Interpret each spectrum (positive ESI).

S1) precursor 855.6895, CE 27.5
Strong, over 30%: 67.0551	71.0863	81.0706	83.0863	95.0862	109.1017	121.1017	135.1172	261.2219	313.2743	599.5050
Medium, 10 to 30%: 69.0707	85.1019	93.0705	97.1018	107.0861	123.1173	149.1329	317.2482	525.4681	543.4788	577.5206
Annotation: Tentative composition C52H96KO6+. Retention time: 1201 s.
Peak formulas, by exact mass: 67.0551 = C5H7+; 69.0707 = C5H9+; 71.0863 = C5H11+; 81.0706 = C6H9+; 83.0863 = C6H11+; 85.1019 = C6H13+; 93.0705 = C7H9+; 95.0862 = C7H11+; 97.1018 = C7H13+; 107.0861 = C8H11+; 109.1017 = C8H13+; 261.2219 = C18H29O+; 525.4681 = C36H61O2+; 543.4788 = C36H63O3+; 577.5206 = C37H69O4+; 599.5050 = C39H67O4+

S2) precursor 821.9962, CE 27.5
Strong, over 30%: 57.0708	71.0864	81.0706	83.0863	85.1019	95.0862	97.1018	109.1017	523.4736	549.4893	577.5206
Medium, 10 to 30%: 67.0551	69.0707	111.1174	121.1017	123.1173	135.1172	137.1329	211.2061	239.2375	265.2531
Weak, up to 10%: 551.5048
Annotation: By mass alone: 111.1174 C8H15+, 109.1017 C8H13+, 97.1018 C7H13+, 95.0862 C7H11+, 85.1019 C6H13+, 83.0863 C6H11+, 81.0706 C6H9+, 71.0864 C5H11+, 69.0707 C5H9+, 67.0551 C5H7+. Retention time: 1240 s.

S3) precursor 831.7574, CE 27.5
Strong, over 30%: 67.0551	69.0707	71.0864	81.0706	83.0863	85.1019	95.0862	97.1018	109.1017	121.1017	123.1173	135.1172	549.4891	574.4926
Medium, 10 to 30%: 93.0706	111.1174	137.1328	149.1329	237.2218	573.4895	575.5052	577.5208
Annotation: By mass alone: 111.1174 C8H15+, 109.1017 C8H13+, 97.1018 C7H13+, 95.0862 C7H11+, 93.0706 C7H9+, 85.1019 C6H13+, 83.0863 C6H11+, 81.0706 C6H9+, 71.0864 C5H11+, 69.0707 C5H9+, 67.0551 C5H7+. Retention time: 1243 s.

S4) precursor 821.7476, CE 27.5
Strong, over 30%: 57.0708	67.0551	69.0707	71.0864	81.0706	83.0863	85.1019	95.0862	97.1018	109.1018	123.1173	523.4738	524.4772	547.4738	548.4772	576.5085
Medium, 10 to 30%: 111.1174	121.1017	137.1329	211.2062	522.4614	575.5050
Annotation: Tentative composition C51H98NO6+. Retention time: 1213 s.

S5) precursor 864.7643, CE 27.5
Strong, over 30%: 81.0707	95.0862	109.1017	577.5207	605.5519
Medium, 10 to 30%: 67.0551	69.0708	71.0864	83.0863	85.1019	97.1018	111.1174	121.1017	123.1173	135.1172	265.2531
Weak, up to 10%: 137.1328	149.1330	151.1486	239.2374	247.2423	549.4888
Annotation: By mass alone: 151.1486 C11H19+, 111.1174 C8H15+, 109.1017 C8H13+, 97.1018 C7H13+, 95.0862 C7H11+, 85.1019 C6H13+, 83.0863 C6H11+, 81.0707 C6H9+, 71.0864 C5H11+, 69.0708 C5H9+, 67.0551 C5H7+. Retention time: 1169 s.

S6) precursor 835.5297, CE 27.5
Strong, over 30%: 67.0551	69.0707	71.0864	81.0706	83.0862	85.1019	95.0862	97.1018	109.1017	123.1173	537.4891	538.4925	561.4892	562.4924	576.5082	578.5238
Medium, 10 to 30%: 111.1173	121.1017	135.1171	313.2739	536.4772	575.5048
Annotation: By mass alone: 111.1173 C8H15+, 109.1017 C8H13+, 97.1018 C7H13+, 95.0862 C7H11+, 85.1019 C6H13+, 83.0862 C6H11+, 81.0706 C6H9+, 71.0864 C5H11+, 69.0707 C5H9+, 67.0551 C5H7+. The spectrum may be mixed. Retention time: 1233 s.

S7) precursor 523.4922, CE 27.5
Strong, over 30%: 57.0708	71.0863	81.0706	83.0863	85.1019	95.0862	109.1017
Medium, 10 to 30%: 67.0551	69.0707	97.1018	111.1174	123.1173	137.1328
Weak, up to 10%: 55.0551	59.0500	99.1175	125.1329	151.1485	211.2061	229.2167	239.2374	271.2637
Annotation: By mass alone: 111.1174 C8H15+, 109.1017 C8H13+, 99.1175 C7H15+, 97.1018 C7H13+, 95.0862 C7H11+, 85.1019 C6H13+, 83.0863 C6H11+, 81.0706 C6H9+, 71.0863 C5H11+, 69.0707 C5H9+, 67.0551 C5H7+. The spectrum may be mixed. Retention time: 1243 s.

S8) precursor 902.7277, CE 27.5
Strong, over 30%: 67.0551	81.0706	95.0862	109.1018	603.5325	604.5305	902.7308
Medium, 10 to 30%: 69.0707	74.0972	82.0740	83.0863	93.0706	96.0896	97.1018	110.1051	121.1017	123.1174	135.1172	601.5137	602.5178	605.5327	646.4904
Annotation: Tentative composition C57H98NaO6+. The selected precursor is its M+1 isotope peak. Estimated probability 0.89. The spectrum may be mixed. Retention time: 1167 s.

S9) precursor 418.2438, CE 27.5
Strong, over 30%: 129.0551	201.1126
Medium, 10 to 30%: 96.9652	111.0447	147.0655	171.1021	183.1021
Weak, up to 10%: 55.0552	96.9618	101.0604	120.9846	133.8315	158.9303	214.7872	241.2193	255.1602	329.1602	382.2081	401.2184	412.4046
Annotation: By mass alone: 171.1021 C9H15O3+, 129.0551 C6H9O3+, 111.0447 C6H7O2+, 101.0604 C5H9O2+. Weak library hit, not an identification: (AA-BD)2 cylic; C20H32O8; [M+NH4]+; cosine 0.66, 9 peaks. Retention time: 1235 s.

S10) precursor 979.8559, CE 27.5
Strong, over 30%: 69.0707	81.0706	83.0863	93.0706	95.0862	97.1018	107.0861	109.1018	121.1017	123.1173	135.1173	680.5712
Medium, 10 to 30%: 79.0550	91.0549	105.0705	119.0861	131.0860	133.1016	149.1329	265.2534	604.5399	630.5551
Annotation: Tentative composition C63H112NO6+. Retention time: 1253 s.

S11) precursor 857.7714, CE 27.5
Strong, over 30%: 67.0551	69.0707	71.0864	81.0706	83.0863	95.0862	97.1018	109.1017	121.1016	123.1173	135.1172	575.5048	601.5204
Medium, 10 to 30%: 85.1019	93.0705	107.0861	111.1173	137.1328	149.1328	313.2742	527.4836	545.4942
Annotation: By mass alone: 111.1173 C8H15+, 109.1017 C8H13+, 107.0861 C8H11+, 97.1018 C7H13+, 95.0862 C7H11+, 93.0705 C7H9+, 85.1019 C6H13+, 83.0863 C6H11+, 81.0706 C6H9+, 71.0864 C5H11+, 69.0707 C5H9+, 67.0551 C5H7+. Retention time: 1232 s.

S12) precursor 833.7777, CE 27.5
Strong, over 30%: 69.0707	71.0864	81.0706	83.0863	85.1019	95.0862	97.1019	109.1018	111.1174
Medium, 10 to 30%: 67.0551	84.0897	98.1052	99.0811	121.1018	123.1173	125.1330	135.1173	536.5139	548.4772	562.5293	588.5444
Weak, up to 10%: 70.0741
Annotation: Tentative composition C53H102NO5+. Retention time: 1259 s.

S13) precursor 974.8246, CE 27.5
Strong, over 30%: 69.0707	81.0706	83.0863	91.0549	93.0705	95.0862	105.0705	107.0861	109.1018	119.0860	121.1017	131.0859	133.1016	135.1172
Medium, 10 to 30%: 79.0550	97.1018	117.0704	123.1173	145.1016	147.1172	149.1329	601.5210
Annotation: By mass alone: 147.1172 C11H15+, 145.1016 C11H13+, 133.1016 C10H13+, 131.0859 C10H11+, 119.0860 C9H11+, 117.0704 C9H9+, 109.1018 C8H13+, 107.0861 C8H11+, 105.0705 C8H9+, 97.1018 C7H13+, 95.0862 C7H11+, 93.0705 C7H9+, 91.0549 C7H7+, 83.0863 C6H11+, 81.0706 C6H9+, 79.0550 C6H7+, 69.0707 C5H9+. Often a marker: 91.0549 (benzyl or tropylium); isomers are possible. Retention time: 1164 s.

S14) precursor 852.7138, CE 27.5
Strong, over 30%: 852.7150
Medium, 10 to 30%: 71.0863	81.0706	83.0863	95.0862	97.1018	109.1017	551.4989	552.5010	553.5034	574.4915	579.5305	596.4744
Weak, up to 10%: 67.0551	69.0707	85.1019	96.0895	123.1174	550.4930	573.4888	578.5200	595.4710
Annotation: Tentative composition C53H96NaO6+. Retention time: 1217 s.

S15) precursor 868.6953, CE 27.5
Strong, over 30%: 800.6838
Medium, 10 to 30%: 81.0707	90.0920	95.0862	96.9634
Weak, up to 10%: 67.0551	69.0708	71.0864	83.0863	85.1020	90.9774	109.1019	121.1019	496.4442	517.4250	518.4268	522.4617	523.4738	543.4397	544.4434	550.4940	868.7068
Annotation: By mass alone: 95.0862 C7H11+, 90.0920 C4H12NO+, 83.0863 C6H11+, 81.0707 C6H9+, 71.0864 C5H11+. Retention time: 1177 s.

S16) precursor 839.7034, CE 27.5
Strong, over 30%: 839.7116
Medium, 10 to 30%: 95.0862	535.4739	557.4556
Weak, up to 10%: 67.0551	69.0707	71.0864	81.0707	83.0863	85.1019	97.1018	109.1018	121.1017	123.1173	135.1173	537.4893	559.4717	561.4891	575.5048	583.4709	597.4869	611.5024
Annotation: By mass alone: 109.1018 C8H13+, 97.1018 C7H13+, 95.0862 C7H11+, 85.1019 C6H13+, 83.0863 C6H11+, 81.0707 C6H9+, 71.0864 C5H11+, 69.0707 C5H9+, 67.0551 C5H7+. Retention time: 1193 s.

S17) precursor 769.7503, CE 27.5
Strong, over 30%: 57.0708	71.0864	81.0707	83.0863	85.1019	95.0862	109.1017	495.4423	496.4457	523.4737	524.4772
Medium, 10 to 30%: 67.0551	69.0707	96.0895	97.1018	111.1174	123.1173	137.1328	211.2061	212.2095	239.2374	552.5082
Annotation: By mass alone: 111.1174 C8H15+, 109.1017 C8H13+, 97.1018 C7H13+, 95.0862 C7H11+, 85.1019 C6H13+, 83.0863 C6H11+, 81.0707 C6H9+, 71.0864 C5H11+, 69.0707 C5H9+, 67.0551 C5H7+. The spectrum may be mixed. Retention time: 1183 s.

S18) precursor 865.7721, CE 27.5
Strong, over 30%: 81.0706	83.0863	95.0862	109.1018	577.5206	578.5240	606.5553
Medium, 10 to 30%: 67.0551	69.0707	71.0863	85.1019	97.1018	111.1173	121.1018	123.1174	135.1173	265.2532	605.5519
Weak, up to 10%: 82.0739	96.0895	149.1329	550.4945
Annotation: By mass alone: 111.1173 C8H15+, 109.1018 C8H13+, 97.1018 C7H13+, 95.0862 C7H11+, 85.1019 C6H13+, 83.0863 C6H11+, 81.0706 C6H9+, 71.0863 C5H11+, 69.0707 C5H9+, 67.0551 C5H7+. Retention time: 1167 s.

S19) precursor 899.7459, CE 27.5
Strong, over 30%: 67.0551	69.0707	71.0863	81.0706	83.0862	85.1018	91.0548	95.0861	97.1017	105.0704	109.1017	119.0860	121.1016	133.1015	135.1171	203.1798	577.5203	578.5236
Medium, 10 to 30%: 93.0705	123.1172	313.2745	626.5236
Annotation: By mass alone: 133.1015 C10H13+, 119.0860 C9H11+, 109.1017 C8H13+, 105.0704 C8H9+, 97.1017 C7H13+, 95.0861 C7H11+, 93.0705 C7H9+, 91.0548 C7H7+, 85.1018 C6H13+, 83.0862 C6H11+, 81.0706 C6H9+, 71.0863 C5H11+, 69.0707 C5H9+, 67.0551 C5H7+. Often a marker: 91.0548 (benzyl or tropylium); isomers are possible. The spectrum may be mixed. Retention time: 1230 s.

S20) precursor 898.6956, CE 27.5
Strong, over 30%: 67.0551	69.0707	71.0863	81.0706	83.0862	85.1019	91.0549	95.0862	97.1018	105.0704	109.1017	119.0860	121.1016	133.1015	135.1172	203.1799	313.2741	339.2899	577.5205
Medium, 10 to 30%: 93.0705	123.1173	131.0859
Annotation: By mass alone: 133.1015 C10H13+, 131.0859 C10H11+, 119.0860 C9H11+, 109.1017 C8H13+, 105.0704 C8H9+, 97.1018 C7H13+, 95.0862 C7H11+, 93.0705 C7H9+, 91.0549 C7H7+, 85.1019 C6H13+, 83.0862 C6H11+, 81.0706 C6H9+, 71.0863 C5H11+, 69.0707 C5H9+, 67.0551 C5H7+. Often a marker: 91.0549 (benzyl or tropylium); isomers are possible. The spectrum may be mixed. Retention time: 1225 s.

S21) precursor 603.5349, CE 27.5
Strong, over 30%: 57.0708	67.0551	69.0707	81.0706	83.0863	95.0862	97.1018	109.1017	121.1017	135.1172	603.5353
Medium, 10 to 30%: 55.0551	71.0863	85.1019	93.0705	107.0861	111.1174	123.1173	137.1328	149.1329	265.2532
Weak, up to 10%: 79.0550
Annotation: C39H71O4+; most likely C39H72O5 as [M+H-H2O]+. No structure assigned. Estimated probability 0.80. Retention time: 1186 s.
Peak formulas, by exact mass: 55.0551 = C4H7+; 57.0708 = C4H9+; 67.0551 = C5H7+; 69.0707 = C5H9+; 71.0863 = C5H11+; 79.0550 = C6H7+; 81.0706 = C6H9+; 83.0863 = C6H11+; 85.1019 = C6H13+; 93.0705 = C7H9+; 95.0862 = C7H11+; 97.1018 = C7H13+; 107.0861 = C8H11+; 109.1017 = C8H13+; 111.1174 = C8H15+; 265.2532 = C18H33O+; 603.5353 = C39H71O4+ (precursor)

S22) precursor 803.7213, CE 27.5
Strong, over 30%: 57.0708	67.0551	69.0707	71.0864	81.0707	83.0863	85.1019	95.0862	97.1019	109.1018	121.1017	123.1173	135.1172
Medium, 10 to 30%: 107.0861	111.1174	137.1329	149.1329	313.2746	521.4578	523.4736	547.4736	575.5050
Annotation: By mass alone: 111.1174 C8H15+, 109.1018 C8H13+, 107.0861 C8H11+, 97.1019 C7H13+, 95.0862 C7H11+, 85.1019 C6H13+, 83.0863 C6H11+, 81.0707 C6H9+, 71.0864 C5H11+, 69.0707 C5H9+, 67.0551 C5H7+. Retention time: 1178 s.

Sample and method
Organism: Homo sapiens
Instrument: Thermo Q Exactive Orbitrap
Extract: hexane phase (neutral lipids)
Material: adipose tissue
Clinical group: healthy
Sample metadata: chromatography: Reversed phase; Thermo Accucore C18 (150 x 2.1mm,2.6um); sample source: Abdominal WAT; extraction phase: HEX
Project: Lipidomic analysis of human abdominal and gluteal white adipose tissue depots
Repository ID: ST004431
